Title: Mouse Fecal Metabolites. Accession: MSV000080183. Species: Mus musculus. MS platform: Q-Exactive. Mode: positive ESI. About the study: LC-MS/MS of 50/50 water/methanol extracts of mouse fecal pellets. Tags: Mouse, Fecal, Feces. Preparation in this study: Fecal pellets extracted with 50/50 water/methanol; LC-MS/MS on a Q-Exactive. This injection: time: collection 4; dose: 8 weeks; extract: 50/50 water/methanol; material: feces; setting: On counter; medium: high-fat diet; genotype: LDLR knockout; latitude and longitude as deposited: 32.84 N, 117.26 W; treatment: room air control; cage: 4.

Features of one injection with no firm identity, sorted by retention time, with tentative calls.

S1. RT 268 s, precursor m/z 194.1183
58.066: 18% = C3H8N+ loss of C8H8O2
113.965: 6%
131.976: 5%
135.044: 58% = C8H7O2+ loss of C3H9N
135.118: 4%
136.048: 6%
194.118: 100% = C11H16NO2+ precursor
ID: Ion C11H16NO2+, likely [M+H]+ of C11H15NO2; structure open.
Chance of each structure for C11H15NO2 [M+H]+: Butyl 4-aminobenzoate, CCCCOC(=O)c1ccc(N)cc1: 33%; pentyl pyridine-4-carboxylate, CCCCCOC(=O)c1ccncc1: 4%; something else: 63%

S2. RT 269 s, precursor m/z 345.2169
146.060: 24% = C9H8NO+ loss of C11H21NO2
147.057: 27%
161.071: 8% = C9H9N2O+ loss of C11H20O2
162.055: 5% = C9H8NO2+ loss of C11H21NO
172.040: 8% = C10H6NO2+ loss of C10H23NO
184.076: 4% = C12H10NO+ loss of C8H19NO2
205.061: 9% = C10H9N2O3+ loss of C10H20
206.069: 15% = C10H10N2O3+•
207.076: 8% = C10H11N2O3+ loss of C10H18
216.066: 5% = C12H10NO3+ loss of C8H19N
219.076: 17% = C11H11N2O3+ loss of C9H18
228.071: 6%
284.200: 32% = C19H26NO+ loss of CH3NO2
285.195: 97% = C18H25N2O+ loss of C2H4O2
286.199: 25%
313.106: 9%
345.217: 100% = C20H29N2O3+ precursor
ID: Ion C20H29N2O3+, likely [M+H]+ of C20H28N2O3; structure open.

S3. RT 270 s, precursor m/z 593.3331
124.076: 10% = C7H10NO+
180.102: 100% = C10H14NO2+
181.105: 10%
303.169: 44% = C17H23N2O3+
304.173: 9%
ID: Tentatively Urobilinogen, CCC1=C(C)C(Cc2[nH]c(Cc3[nH]c(CC4NC(=O)C(C)=C4CC)c(C)c3CCC(=O)O)c(CCC(=O)O)c2C)NC1=O (C33H44N4O6, [M+H]+). Likely class: Tetrapyrroles and derivatives.
Chance of each structure for C33H44N4O6 [M+H]+: Urobilinogen, CCC1=C(C)C(Cc2[nH]c(Cc3[nH]c(CC4NC(=O)C(C)=C4CC)c(C)c3CCC(=O)O)c(CCC(=O)O)c2C)NC1=O: 65%; CCC1=C(C)C(Cc2[nH]c(Cc3[nH]c(CC4NC(=O)C(CC)=C4C)c(C)c3CCC(=O)O)c(CCC(=O)O)c2C)NC1=O: 6%; something else: 29%

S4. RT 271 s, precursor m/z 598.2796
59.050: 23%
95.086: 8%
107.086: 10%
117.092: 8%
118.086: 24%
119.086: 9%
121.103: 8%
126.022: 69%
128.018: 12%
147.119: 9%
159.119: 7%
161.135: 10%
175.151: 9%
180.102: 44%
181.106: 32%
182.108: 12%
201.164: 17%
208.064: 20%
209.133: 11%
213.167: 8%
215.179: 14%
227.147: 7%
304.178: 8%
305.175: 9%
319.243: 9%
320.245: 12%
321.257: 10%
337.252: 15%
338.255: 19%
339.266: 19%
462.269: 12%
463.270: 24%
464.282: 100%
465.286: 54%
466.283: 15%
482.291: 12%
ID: Small ions: 119.086 C9H11+, 118.086 C5H12NO2+, 107.086 C8H11+, 95.086 C7H11+, 59.050 C3H7O+.

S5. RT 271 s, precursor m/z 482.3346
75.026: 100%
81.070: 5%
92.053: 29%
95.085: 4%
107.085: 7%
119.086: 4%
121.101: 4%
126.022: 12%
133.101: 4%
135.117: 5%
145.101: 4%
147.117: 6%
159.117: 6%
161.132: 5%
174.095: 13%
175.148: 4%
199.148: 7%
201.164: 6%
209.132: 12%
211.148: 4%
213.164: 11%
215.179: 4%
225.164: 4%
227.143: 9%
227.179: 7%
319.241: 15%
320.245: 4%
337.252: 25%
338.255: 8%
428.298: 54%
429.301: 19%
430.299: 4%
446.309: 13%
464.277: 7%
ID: Small ions: 159.117 C12H15+, 147.117 C11H15+, 107.085 C8H11+.

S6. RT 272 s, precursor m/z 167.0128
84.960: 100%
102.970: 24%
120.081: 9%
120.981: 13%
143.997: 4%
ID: Reads as inorganic or metal-containing ion.

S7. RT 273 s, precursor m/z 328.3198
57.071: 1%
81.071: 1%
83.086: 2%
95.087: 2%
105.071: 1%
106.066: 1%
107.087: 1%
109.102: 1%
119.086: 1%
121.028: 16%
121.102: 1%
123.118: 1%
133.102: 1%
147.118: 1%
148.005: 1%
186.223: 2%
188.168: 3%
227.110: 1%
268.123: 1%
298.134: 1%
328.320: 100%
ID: Ion formula probably C20H42NO2+.

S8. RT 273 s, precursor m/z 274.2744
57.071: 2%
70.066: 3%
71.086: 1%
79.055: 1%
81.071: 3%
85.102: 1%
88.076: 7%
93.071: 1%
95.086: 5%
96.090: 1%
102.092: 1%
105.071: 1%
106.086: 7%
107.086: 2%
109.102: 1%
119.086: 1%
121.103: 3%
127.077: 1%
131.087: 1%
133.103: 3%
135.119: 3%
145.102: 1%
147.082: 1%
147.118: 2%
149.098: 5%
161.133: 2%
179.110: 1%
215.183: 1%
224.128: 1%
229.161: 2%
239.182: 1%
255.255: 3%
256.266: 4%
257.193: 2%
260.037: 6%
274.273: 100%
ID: The ion is C16H36NO2+. A better scan would help confirm this.

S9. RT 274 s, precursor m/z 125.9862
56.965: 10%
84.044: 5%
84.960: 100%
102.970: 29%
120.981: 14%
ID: Reads as calcium adduct ion (CaC3H4NO2+).

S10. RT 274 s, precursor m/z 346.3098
58.066: 25% = C3H8N+
60.045: 3% = C2H6NO+
81.071: 6% = C6H9+
83.086: 3% = C6H11+
91.054: 58% = C7H7+
92.058: 3%
93.071: 3% = C7H9+
95.087: 7% = C7H11+
97.102: 3% = C7H13+
107.087: 5% = C8H11+
109.102: 5% = C8H13+
121.103: 5%
126.023: 6%
135.118: 3%
145.103: 2%
209.193: 3%
254.247: 28% = C16H32NO+ loss of C7H8
255.253: 3%
256.266: 3%
310.313: 3%
331.196: 3%
346.310: 100% = C23H40NO+ precursor
ID: [M]+ of C23H40NO; a weak lead is CC(=O)CCCCCCCCCCCC[N+](C)(C)Cc1ccccc1 or something close to it. Likely class: Benzene and substituted derivatives.
Chance of each structure for C23H40NO [M]+: CC(=O)CCCCCCCCCCCC[N+](C)(C)Cc1ccccc1: 68%; something else: 32%

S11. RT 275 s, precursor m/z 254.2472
55.055: 10% = C4H7+ loss of C12H25NO
56.050: 8% = C3H6N+ loss of C13H26O
56.966: 3%
57.070: 11% = C4H9+ loss of C12H23NO
60.045: 6% = C2H6NO+ loss of C14H26
67.055: 8% = C5H7+ loss of C11H25NO
69.070: 16% = C5H9+ loss of C11H23NO
71.086: 3% = C5H11+ loss of C11H21NO
79.055: 3% = C6H7+ loss of C10H25NO
81.071: 15% = C6H9+ loss of C10H23NO
83.086: 14% = C6H11+ loss of C10H21NO
85.102: 3% = C6H13+ loss of C10H19NO
93.071: 8% = C7H9+ loss of C9H23NO
95.087: 15% = C7H11+ loss of C9H21NO
97.102: 6% = C7H13+ loss of C9H19NO
105.071: 9% = C8H9+ loss of C8H23NO
107.087: 8% = C8H11+ loss of C8H21NO
109.102: 12% = C8H13+ loss of C8H19NO
121.103: 7%
123.118: 3% = C9H15+ loss of C7H17NO
135.119: 7%
147.119: 6%
149.134: 3%
161.134: 4%
173.134: 5%
195.142: 7%
212.241: 11%
214.115: 3%
215.122: 7%
223.120: 12%
224.124: 17%
224.241: 13%
232.126: 7%
233.132: 3%
236.238: 10% = C16H30N+ loss of H2O
254.247: 100% = C16H32NO+ precursor
ID: Ion formula probably C16H32NO+. Possibly formed in the source.

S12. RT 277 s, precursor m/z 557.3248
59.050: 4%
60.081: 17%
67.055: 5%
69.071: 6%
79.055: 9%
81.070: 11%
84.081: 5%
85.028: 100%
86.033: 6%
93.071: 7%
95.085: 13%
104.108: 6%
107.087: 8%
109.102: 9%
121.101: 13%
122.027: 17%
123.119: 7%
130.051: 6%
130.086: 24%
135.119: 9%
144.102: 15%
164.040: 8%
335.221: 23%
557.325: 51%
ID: Small ions: 121.101 C9H13+, 109.102 C8H13+, 104.108 C5H14NO+, 95.085 C7H11+, 93.071 C7H9+, 85.028 C4H5O2+, 84.081 C5H10N+, 81.070 C6H9+, 79.055 C6H7+, 69.071 C5H9+, 60.081 C3H10N+. Commonly read as 85.028 (the acylcarnitine marker), though other structures fit.

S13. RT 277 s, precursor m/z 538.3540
86.096: 21% = C5H12N+
104.107: 81% = C5H14NO+
105.111: 5%
125.001: 5%
132.102: 6% = C6H14NO2+
184.073: 100% = C5H15NO4P+
185.077: 7%
520.340: 16% = C26H51NO7P+ loss of H2O
521.344: 7%
ID: Likely the lipid LPC 18:1;O (C26H52NO8P, [M+H]+).

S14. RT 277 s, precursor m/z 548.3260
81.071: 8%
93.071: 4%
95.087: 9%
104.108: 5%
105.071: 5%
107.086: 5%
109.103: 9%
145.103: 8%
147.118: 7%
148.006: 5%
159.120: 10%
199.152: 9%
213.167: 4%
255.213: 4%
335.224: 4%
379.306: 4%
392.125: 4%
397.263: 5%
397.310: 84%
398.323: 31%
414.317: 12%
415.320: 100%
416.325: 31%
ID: Ion formula probably C27H50NO8S+.

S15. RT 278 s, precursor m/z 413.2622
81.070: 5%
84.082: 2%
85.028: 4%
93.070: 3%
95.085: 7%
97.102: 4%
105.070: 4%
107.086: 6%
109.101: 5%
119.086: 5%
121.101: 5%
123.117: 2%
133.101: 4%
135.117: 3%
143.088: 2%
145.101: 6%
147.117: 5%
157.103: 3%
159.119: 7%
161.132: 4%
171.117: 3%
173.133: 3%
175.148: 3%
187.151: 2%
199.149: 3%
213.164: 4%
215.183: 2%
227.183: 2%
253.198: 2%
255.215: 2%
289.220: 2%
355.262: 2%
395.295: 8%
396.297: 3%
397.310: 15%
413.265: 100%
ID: Small ions: 173.133 C13H17+, 171.117 C13H15+, 161.132 C12H17+, 147.117 C11H15+, 145.101 C11H13+, 135.117 C10H15+, 133.101 C10H13+, 123.117 C9H15+, 121.101 C9H13+, 119.086 C9H11+, 109.101 C8H13+, 107.086 C8H11+, 105.070 C8H9+, 97.102 C7H13+, 95.085 C7H11+, 93.070 C7H9+, 85.028 C4H5O2+, 84.082 C5H10N+, 81.070 C6H9+.
